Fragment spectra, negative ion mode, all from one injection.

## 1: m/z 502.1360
61.988 5
107.050 18 C7H7O-
132.045 14 C8H6NO-
144.046 20 C9H6NO-
147.033 6
151.040 4 C8H7O3-
160.040 60 C9H6NO2-
161.048 6
162.056 100 C9H8NO2-
178.051 7 C9H8NO3-
186.056 4 C11H8NO2-
188.035 64 C10H6NO3-
202.051 6 C11H8NO3-
204.067 9 C11H10NO3-
206.046 22 C10H8NO4-
230.046 8 C12H8NO4-
248.057 13 C12H10NO5-
290.068 7
350.088 15 C16H16NO8-
458.146 10 C23H24NO9-
502.136 34 C24H24NO11- (precursor)
-> Best ion formula, uncertain: C24H24NO11-. Confidence 0.53. Collision energy 27.5.

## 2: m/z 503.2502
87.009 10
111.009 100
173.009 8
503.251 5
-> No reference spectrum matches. Tentative formulas, best first: C24H39O11- (score 0.90, explains 95%). Under C24H39O11-: fragment formulas: 173.009 C6H5O6-, 111.009 C5H3O3-, 87.009 C3H3O3-. Collision energy 27.5.

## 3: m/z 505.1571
59.014 11 C2H3O2-
71.014 7 C3H3O2-
89.024 8 C3H5O3-
96.960 5
101.024 5 C4H5O3-
133.029 32 C8H5O2-
134.025 14
135.045 17 C8H7O2-
161.024 100 C9H5O3-
179.035 12 C9H7O4-
505.157 56 C21H29O14- (precursor)
-> Tentatively hebitol II, O=C(C=Cc1ccc(O)c(O)c1)OCC1OC(OCC(O)C(O)C(O)C(O)CO)C(O)C(O)C1O or a related isomer (C21H30O14, [M-H]-). Likely class: Fatty Acyls. Confidence 0.52. Collision energy 27.5.
Possible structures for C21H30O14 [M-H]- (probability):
0.39 hebitol II, O=C(C=Cc1ccc(O)c(O)c1)OCC1OC(OCC(O)C(O)C(O)C(O)CO)C(O)C(O)C1O
0.61 other

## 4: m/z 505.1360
59.014 12 C2H3O2-
61.988 6
71.014 10 C3H3O2-
89.024 7 C3H5O3-
93.034 6 C6H5O-
108.022 6
109.029 5 C6H5O2-
123.045 8 C7H7O2-
133.029 18 C8H5O2-
134.037 25 C8H6O2-•
135.045 43 C8H7O2-
137.024 10 C7H5O3-
149.025 5 C8H5O3-
149.061 8 C9H9O2-
152.011 8
161.024 80 C9H5O3-
167.035 10 C8H7O4-
178.027 19 C9H6O4-•
179.035 17 C9H7O4-
193.051 28 C10H9O4-
253.072 100 C12H13O6-
297.063 4
311.077 6 C14H15O8-
343.176 5
505.138 25 C24H25O12- (precursor)
-> Best ion formula, uncertain: C24H25O12-. Confidence 0.58. Collision energy 27.5.

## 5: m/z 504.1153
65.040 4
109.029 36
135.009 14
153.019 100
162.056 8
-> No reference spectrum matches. Tentative formulas, best first: C23H22NO12- (score 0.75, explains 93%). Top candidate: [M-H]- of C23H23NO12. Under C23H22NO12-: main product ions: 162.056 C9H8NO2-, 153.019 C7H5O4-, 109.029 C6H5O2-, 65.040 C5H5-. Collision energy 27.5.

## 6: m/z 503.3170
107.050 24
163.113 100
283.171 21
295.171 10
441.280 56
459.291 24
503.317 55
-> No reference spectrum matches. Tentative formulas, best first: C33H43O4- (score 0.89, explains 94%). Top candidate: [M-H]- of C33H44O4. Under C33H43O4-: fragments: 459.291 C31H39O3-, 441.280 C31H37O2-, 295.171 C20H23O2-, 283.171 C19H23O2-, 163.113 C11H15O-, 107.050 C7H7O-. Collision energy 27.5.

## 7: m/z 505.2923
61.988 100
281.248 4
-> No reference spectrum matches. Tentative formulas, best first: C27H41N2O7- (score 0.28, explains 81%). Collision energy 27.5.

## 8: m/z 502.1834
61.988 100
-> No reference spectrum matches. Tentative formulas, best first: C25H32N3O4S2- (score 0.55, explains 100%); C24H28N3O9- (score 0.31, explains 92%). Collision energy 27.5.

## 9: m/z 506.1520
122.025 100 C6H4NO2-
136.040 7 C7H6NO2-
446.130 8 C18H24NO12-
-> Best ion formula, uncertain: C20H28NO14-. Confidence 0.78. Collision energy 27.5.

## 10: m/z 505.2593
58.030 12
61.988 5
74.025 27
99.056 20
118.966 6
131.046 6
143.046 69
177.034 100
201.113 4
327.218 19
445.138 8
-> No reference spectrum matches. No confident formula. Small ions: 143.046 C5H7N2O3-, 99.056 C4H7N2O-, 74.025 C2H4NO2-, 58.030 C2H4NO-. Commonly read as 74.025 (glycinate), though other structures fit. Collision energy 27.5.

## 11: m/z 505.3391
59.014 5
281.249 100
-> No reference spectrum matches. Tentative formulas, best first: C26H49O9- (score 0.36, explains 82%). Small ions: 59.014 C2H3O2-. Collision energy 27.5.

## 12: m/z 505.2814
59.014 4 C2H3O2-
117.035 4 C8H5O-
132.022 16
133.030 12 C8H5O2-
134.037 65 C8H6O2-•
137.025 4 C7H5O3-
147.045 7 C9H7O2-
149.061 9 C9H9O2-
160.017 74
161.025 12 C9H5O3-
175.040 100 C10H7O3-
178.027 6
193.051 29 C10H9O4-
211.134 7 C12H19O3-
229.144 5 C12H21O4-
311.221 4 C18H31O4-
329.234 16 C18H33O5-
505.281 43 C28H41O8- (precursor)
-> Best ion formula, uncertain: C28H41O8-. Likely class: Cinnamic acids and derivatives. Confidence 0.78. Collision energy 27.5.

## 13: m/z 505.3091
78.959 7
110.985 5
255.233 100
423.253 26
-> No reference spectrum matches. Tentative formulas, best first: C29H46O5P- (score 0.55, explains 84%). Top candidate: [M-H]- of C29H47O5P. Under C29H46O5P-: fragment formulas: 255.233 C16H31O2-, 110.985 CH4O4P-, 78.959 O3P-. Collision energy 27.5.

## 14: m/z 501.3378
149.097 88 C10H13O-
163.113 100 C11H15O-
325.218 61 C22H29O2-
337.218 5
501.338 61 C34H45O3- (precursor)
-> Tentatively Cc1cc(Cc2cc(C(C)(C)C)cc(Cc3cc(C)cc(C(C)(C)C)c3O)c2O)c(O)c(C(C)(C)C)c1 or a related isomer (C34H46O3, [M-H]-). Confidence 0.50. Collision energy 27.5.
Possible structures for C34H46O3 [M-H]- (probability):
0.42 Cc1cc(Cc2cc(C(C)(C)C)cc(Cc3cc(C)cc(C(C)(C)C)c3O)c2O)c(O)c(C(C)(C)C)c1
0.29 Cc1cc(C(C)(C)C)cc(Cc2cc(C(C)(C)C)cc(Cc3cc(C(C)(C)C)cc(C)c3O)c2O)c1O
0.04 Cc1cc(Cc2ccc(C(C)(C)C)c(Cc3cc(C)cc(C(C)(C)C)c3O)c2O)c(O)c(C(C)(C)C)c1
0.25 other

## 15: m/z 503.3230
59.014 23 C2H3O2-
71.014 15 C3H3O2-
73.029 5 C3H5O2-
85.029 5 C4H5O2-
101.024 5 C4H5O3-
113.024 10 C5H5O3-
281.249 100 C18H33O2-
295.264 77 C19H35O2-
305.250 5
323.260 19 C20H35O3-
-> Best ion formula, uncertain: C26H47O9-. Confidence 0.65. Collision energy 27.5.

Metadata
Source given for the study: Zea mays
Acquired on: Q Exactive
Title: Reference metabolome of Zea mays, several tissues, redundant spectra removed
